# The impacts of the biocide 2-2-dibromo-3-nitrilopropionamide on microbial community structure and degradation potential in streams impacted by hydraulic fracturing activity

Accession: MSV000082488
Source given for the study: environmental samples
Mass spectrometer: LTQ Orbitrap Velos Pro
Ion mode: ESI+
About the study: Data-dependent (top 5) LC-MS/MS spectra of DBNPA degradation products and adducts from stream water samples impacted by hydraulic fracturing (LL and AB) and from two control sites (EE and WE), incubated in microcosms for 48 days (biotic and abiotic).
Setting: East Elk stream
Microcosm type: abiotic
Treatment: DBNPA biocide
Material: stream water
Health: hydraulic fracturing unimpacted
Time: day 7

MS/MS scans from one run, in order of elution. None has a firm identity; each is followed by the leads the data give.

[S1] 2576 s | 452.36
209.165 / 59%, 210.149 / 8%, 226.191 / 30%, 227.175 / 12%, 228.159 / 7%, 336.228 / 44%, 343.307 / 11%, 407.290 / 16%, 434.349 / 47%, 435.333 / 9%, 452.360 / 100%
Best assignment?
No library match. Formula: undetermined.

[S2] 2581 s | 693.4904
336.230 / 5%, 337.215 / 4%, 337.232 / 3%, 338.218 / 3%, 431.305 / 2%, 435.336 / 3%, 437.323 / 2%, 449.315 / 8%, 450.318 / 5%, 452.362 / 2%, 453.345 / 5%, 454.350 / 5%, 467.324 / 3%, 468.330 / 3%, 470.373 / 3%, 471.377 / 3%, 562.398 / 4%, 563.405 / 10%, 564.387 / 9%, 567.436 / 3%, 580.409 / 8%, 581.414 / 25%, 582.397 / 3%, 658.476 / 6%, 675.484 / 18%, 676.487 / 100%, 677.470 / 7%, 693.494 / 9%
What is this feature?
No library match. Formula: undetermined.

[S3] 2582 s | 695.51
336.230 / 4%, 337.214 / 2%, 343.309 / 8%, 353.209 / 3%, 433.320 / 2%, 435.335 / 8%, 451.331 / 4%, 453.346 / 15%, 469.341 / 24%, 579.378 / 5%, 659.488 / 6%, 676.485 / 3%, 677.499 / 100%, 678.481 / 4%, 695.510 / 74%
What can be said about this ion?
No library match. Formula: undetermined.
